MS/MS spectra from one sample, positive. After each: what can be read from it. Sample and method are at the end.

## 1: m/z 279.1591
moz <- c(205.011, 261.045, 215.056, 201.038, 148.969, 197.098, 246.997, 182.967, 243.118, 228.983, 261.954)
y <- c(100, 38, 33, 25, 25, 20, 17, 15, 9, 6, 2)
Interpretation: Ion formula probably C16H23O4+. A better scan would help confirm this. Some main peaks are unassigned, so the spectrum may be mixed. Elutes at 133 s.

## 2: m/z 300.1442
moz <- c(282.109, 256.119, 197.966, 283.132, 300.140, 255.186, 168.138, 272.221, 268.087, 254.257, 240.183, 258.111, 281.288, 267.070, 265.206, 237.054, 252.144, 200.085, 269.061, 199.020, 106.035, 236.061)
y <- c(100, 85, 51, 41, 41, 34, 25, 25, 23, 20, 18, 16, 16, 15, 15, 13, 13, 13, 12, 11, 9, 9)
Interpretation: By mass alone: 168.138 C10H18NO+. No confident formula. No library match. Elutes at 137 s.

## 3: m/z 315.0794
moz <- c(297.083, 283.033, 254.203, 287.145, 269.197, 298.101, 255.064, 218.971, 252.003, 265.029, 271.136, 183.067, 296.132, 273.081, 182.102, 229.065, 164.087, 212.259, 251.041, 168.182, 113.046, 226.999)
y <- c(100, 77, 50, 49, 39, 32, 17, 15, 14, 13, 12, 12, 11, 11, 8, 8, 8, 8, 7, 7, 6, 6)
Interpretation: Composition C10H16N2NaO8+; not identified further. Another ion of the same compound would help confirm this. Some main peaks are unassigned, so the spectrum may be mixed. Elutes at 139 s.

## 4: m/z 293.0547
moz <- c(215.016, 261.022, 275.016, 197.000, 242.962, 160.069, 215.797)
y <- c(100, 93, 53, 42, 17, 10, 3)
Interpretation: Reads as inorganic or metal-containing ion. A better scan would help confirm this. Estimated probability 0.78. Elutes at 144 s.

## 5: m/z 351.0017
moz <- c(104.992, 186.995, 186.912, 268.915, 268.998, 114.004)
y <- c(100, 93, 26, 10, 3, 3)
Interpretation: Reads as salt cluster ion (C8H12O8Na5+). Estimated probability 0.97. Elutes at 161 s.

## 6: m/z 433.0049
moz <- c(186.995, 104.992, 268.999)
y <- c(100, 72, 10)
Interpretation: Reads as salt cluster ion (C10H15O10Na6+). Estimated probability 0.87. Elutes at 161 s.

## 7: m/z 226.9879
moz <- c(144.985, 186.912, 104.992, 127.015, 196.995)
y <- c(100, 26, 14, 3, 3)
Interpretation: Reads as salt cluster ion (C4H7O5Na4+). Estimated probability 0.97. Elutes at 163 s.

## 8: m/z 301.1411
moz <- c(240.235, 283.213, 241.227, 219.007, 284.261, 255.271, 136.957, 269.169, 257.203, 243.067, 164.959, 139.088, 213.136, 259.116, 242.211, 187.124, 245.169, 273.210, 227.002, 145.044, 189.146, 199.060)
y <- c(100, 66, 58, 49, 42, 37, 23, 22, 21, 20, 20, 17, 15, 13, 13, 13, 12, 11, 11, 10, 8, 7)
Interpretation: Ion formula probably C16H22NaO4+. A better scan would help confirm this. Some main peaks are unassigned, so the spectrum may be mixed. Elutes at 168 s.

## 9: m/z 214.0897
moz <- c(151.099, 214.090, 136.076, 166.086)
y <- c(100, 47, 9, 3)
assignment <- c("C9H13NO+•", "precursor", "C8H10NO+", NA)
Interpretation: Likely formula C10H15NO2S ([M+H]+, ion C10H16NO2S+). Class: Pyridines and derivatives. A better scan would help confirm this. Estimated probability 0.86. Elutes at 170 s.
Candidates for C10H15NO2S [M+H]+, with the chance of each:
0.37 4-methoxy-3,5-dimethyl-2-(methylsulfinylmethyl)pyridine, COc1c(C)cnc(CS(C)=O)c1C
0.63 other

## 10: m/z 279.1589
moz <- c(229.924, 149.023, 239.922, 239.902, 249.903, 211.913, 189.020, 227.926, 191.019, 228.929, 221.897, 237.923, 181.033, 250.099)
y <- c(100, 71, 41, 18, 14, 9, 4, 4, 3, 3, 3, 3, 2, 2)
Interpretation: Ion formula probably C16H23O4+. Elutes at 176 s.

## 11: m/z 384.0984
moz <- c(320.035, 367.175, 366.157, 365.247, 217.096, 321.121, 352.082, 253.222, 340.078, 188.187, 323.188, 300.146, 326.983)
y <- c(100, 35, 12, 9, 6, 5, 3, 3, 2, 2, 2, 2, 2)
assignment <- c(NA, NA, NA, NA, "C12H13N2O2+", "C17H18N2NaO3+", NA, NA, NA, NA, NA, NA, NA)
Interpretation: [M+Na]+ of C17H19N3O4S, probably Omeprazole sulfone, COc1ccc2nc(S(=O)(=O)Cc3ncc(C)c(OC)c3C)[nH]c2c1. Class: Benzimidazoles. A better scan would help confirm this. Estimated probability 0.82. Elutes at 178 s.
Candidates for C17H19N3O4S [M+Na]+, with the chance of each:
0.82 Omeprazole sulfone, COc1ccc2nc(S(=O)(=O)Cc3ncc(C)c(OC)c3C)[nH]c2c1
0.04 5-hydroxyomeprazole, COc1ccc2nc([S+]([O-])Cc3ncc(CO)c(OC)c3C)[nH]c2c1
0.14 other

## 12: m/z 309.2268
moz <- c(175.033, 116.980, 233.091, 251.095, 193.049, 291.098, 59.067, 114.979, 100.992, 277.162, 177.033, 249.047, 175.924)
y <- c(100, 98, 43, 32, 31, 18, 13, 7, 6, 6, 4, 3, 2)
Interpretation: Composition C15H33O6+; not identified further. A better scan would help confirm this. Some main peaks are unassigned, so the spectrum may be mixed. Elutes at 180 s.

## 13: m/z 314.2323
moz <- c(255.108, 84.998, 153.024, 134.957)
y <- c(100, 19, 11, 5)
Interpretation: Ion formula probably C17H32NO4+. A better scan would help confirm this. Some main peaks are unassigned, so the spectrum may be mixed. Elutes at 184 s.

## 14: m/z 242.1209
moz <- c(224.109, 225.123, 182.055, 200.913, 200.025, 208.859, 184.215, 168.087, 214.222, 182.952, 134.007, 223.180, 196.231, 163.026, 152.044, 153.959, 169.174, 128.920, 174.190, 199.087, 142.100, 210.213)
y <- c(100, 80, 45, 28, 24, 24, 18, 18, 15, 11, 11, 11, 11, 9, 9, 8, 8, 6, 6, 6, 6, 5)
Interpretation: Ion formula probably C12H20NO2S+. A better scan would help confirm this. Some main peaks are unassigned, so the spectrum may be mixed. Elutes at 188 s.

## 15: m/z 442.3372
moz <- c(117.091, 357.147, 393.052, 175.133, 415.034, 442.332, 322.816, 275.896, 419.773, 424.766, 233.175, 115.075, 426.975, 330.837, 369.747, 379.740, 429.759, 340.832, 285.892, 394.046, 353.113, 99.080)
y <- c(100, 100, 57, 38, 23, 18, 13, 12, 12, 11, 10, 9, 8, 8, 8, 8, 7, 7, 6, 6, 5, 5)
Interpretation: Tentatively PPG (7), CC(O)COC(C)COC(C)COC(C)COC(C)COC(C)COC(C)CO (C21H44O8, [M+NH4]+). Some main peaks are unassigned, so the spectrum may be mixed. Elutes at 191 s.

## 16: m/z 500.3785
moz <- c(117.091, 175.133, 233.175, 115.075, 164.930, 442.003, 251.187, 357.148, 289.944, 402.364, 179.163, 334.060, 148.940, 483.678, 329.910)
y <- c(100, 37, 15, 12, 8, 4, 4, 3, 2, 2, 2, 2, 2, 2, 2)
assignment <- c("C6H13O2+", "C9H19O3+", "C12H25O4+", "C6H11O2+", NA, NA, NA, NA, NA, NA, NA, NA, NA, NA, NA)
Interpretation: [M+NH4]+ of C24H50O9, probably PPG (8), CC(O)COC(C)COC(C)COC(C)COC(C)COC(C)COC(C)COC(C)CO. Class: Organooxygen compounds. Estimated probability 0.75. Elutes at 207 s.
Candidates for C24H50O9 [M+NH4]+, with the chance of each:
0.75 PPG (8), CC(O)COC(C)COC(C)COC(C)COC(C)COC(C)COC(C)COC(C)CO
0.05 OCCCOCCCOCCCOCCCOCCCOCCCOCCCOCCCO
0.04 CC(O)COC(C)COC(C)COC(C)COCC(C)OCC(C)OCC(C)OCC(C)O
0.16 other

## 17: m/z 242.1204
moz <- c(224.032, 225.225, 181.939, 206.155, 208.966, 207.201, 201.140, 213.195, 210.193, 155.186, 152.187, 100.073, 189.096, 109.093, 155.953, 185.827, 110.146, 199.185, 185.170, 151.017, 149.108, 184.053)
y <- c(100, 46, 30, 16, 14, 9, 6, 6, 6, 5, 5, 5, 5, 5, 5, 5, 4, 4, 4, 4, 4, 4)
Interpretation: Ion formula probably C12H20NO2S+. A better scan would help confirm this. Some main peaks are unassigned, so the spectrum may be mixed. Elutes at 209 s.

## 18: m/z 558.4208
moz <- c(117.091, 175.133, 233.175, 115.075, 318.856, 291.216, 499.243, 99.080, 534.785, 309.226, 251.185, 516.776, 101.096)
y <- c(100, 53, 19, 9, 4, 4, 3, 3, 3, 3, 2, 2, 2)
assignment <- c("C6H13O2+", "C9H19O3+", "C12H25O4+", "C6H11O2+", NA, NA, NA, NA, NA, NA, NA, NA, NA)
Interpretation: Tentatively PPG (9), CC(O)COC(C)COC(C)COC(C)COC(C)COC(C)COC(C)COC(C)COC(C)CO (C27H56O10, [M+NH4]+). Class: Organooxygen compounds. Estimated probability 0.67. Elutes at 214 s.
Candidates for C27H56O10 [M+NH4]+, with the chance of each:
0.67 PPG (9), CC(O)COC(C)COC(C)COC(C)COC(C)COC(C)COC(C)COC(C)COC(C)CO
0.33 other

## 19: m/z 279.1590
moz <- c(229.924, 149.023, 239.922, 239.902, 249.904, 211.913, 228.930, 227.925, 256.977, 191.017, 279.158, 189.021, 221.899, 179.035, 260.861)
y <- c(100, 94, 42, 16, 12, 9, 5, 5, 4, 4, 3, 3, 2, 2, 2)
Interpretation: Ion formula probably C16H23O4+. Elutes at 216 s.

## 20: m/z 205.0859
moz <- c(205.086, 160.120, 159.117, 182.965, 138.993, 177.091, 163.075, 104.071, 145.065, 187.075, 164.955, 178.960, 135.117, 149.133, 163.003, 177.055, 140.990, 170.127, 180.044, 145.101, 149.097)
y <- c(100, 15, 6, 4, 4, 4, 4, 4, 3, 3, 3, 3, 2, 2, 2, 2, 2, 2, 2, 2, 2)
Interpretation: Ion formula probably C12H13O3+. A better scan would help confirm this. Elutes at 218 s.

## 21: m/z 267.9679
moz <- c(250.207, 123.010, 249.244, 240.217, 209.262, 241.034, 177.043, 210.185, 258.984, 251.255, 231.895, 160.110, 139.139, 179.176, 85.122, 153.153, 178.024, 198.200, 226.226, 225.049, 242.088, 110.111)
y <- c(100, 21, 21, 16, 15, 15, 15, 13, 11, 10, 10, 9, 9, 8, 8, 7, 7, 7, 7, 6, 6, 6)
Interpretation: Reads as inorganic or metal-containing ion. A better scan would help confirm this. Estimated probability 0.78. Elutes at 220 s.

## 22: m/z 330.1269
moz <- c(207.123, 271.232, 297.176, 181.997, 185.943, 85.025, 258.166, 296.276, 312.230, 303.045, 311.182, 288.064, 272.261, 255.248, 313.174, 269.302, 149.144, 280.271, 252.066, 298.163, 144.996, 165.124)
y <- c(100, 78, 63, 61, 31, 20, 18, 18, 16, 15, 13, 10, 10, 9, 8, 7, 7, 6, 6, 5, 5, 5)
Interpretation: Composition C17H20N3O2S+; not identified further. A better scan would help confirm this. Some main peaks are unassigned, so the spectrum may be mixed. Elutes at 223 s.

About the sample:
Organism or sample type: Homo sapiens
Mass spectrometer: LTQ Velos ETD
Run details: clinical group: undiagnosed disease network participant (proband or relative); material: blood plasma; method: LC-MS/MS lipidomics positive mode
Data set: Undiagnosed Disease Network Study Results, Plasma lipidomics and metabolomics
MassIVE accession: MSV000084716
